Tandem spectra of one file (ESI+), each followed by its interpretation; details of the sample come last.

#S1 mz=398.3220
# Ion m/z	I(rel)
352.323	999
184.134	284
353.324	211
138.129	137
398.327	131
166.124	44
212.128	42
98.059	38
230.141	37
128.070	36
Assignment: Best ion formula, uncertain: C23H44NO4+. (p = 0.75). Elutes at 7.4 min.
Assigned peaks: 398.327: C23H44NO4+ precursor; 352.323: C22H42NO2+ loss of CH2O2; 212.128: C11H18NO3+; 184.134: C10H18NO2+; 166.124: C10H16NO+; 138.129: C9H16N+

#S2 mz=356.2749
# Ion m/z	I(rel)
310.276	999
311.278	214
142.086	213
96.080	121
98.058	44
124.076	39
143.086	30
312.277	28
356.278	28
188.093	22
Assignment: Best ion formula, uncertain: C20H38NO4+. (p = 0.67). Elutes at 6.5 min.
Assigned peaks: 356.278: C20H38NO4+ precursor; 310.276: C19H36NO2+ loss of CH2O2; 142.086: C7H12NO2+; 96.080: C6H10N+

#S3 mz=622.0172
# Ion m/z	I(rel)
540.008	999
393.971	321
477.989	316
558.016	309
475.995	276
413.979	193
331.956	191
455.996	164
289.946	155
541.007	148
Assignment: Likely inorganic or metal-containing ion. (p = 0.80). Elutes at 2.9 min.

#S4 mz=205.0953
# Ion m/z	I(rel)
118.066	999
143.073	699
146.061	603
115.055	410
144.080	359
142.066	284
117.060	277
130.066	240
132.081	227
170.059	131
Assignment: Likely Tryptophan, NC(Cc1c[nH]c2ccccc12)C(=O)O (C11H12N2O2, [M+H]+). Class: Indoles and derivatives. (p = 0.72). Elutes at 1.7 min.
Assigned peaks: 170.059: C11H8NO+ loss of H2O + NH3; 146.061: C9H8NO+ loss of C2H5NO; 144.080: C10H10N+ loss of CH3NO2; 142.066: C10H8N+ loss of CH5NO2; 132.081: C9H10N+ (piece *Cc1c[nH]c2ccccc12); 130.066: C9H8N+ indolylmethyl (quinolinium); 118.066: C8H8N+ (piece *c1c[nH]c2ccccc12); 115.055: C9H7+ loss of C2H6N2O2
Chance of each structure for C11H12N2O2 [M+H]+: Tryptophan, NC(Cc1c[nH]c2ccccc12)C(=O)O (0.72); none of these (0.28)

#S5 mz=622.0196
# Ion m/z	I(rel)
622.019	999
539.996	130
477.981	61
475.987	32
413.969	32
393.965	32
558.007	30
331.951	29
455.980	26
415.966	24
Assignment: Likely inorganic or metal-containing ion. This scan alone may not settle the call. (p = 0.75). Elutes at 14.0 min.

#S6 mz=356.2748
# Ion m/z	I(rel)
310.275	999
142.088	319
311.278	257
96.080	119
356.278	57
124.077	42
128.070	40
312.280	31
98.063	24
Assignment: Best ion formula, uncertain: C20H38NO4+. (p = 0.67). Elutes at 6.6 min.
Assigned peaks: 356.278: C20H38NO4+ precursor; 310.275: C19H36NO2+ loss of CH2O2; 142.088: C7H12NO2+; 128.070: C6H10NO2+; 124.077: C7H10NO+; 96.080: C6H10N+

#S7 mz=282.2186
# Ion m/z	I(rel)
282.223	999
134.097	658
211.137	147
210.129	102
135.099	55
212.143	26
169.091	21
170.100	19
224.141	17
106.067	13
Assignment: [M+H]+ of C20H27N; best candidate, uncertain: N-phenyl-4-(2,4,4-trimethylpentan-2-yl)aniline, CC(C)(C)CC(C)(C)c1ccc(Nc2ccccc2)cc1. Class: Benzene and substituted derivatives. (p = 0.58). Elutes at 9.3 min.
Assigned peaks: 282.223: C20H28N+ precursor; 210.129: C15H16N+ loss of C5H12; 134.097: C9H12N+
Chance of each structure for C20H27N [M+H]+: N-phenyl-4-(2,4,4-trimethylpentan-2-yl)aniline, CC(C)(C)CC(C)(C)c1ccc(Nc2ccccc2)cc1 (0.58); DBDPA, CC(C)(C)c1ccc(Nc2ccc(C(C)(C)C)cc2)cc1 (0.10); 4-(2-methylheptan-2-yl)-N-phenylaniline, CCCCCC(C)(C)c1ccc(Nc2ccccc2)cc1 (0.06); none of these (0.26)

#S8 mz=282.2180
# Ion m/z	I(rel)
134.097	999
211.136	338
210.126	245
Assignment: [M+H]+ of C20H27N; best candidate, uncertain: N-phenyl-4-(2,4,4-trimethylpentan-2-yl)aniline, CC(C)(C)CC(C)(C)c1ccc(Nc2ccccc2)cc1. (p = 0.57). Elutes at 9.4 min.
Assigned peaks: 134.097: C9H12N+
Chance of each structure for C20H27N [M+H]+: N-phenyl-4-(2,4,4-trimethylpentan-2-yl)aniline, CC(C)(C)CC(C)(C)c1ccc(Nc2ccccc2)cc1 (0.57); DBDPA, CC(C)(C)c1ccc(Nc2ccc(C(C)(C)C)cc2)cc1 (0.10); 4-(2-methylheptan-2-yl)-N-phenylaniline, CCCCCC(C)(C)c1ccc(Nc2ccccc2)cc1 (0.06); none of these (0.27)

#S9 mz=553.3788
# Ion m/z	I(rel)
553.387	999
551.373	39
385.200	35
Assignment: Likely siloxane background ion. This scan alone may not settle the call. (p = 0.88). Elutes at 10.9 min.

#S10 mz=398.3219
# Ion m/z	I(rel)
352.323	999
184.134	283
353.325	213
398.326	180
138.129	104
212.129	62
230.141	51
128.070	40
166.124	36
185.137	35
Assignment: Best ion formula, uncertain: C23H44NO4+. (p = 0.75). Elutes at 7.5 min.
Assigned peaks: 398.326: C23H44NO4+ precursor; 352.323: C22H42NO2+ loss of CH2O2; 230.141: C11H20NO4+; 212.129: C11H18NO3+; 184.134: C10H18NO2+; 138.129: C9H16N+; 128.070: C6H10NO2+

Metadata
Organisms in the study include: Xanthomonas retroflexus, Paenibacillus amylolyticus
Acquired on: microTOF LC
Medium: 50% tryptic soy agar
Time: 48 h
Extract: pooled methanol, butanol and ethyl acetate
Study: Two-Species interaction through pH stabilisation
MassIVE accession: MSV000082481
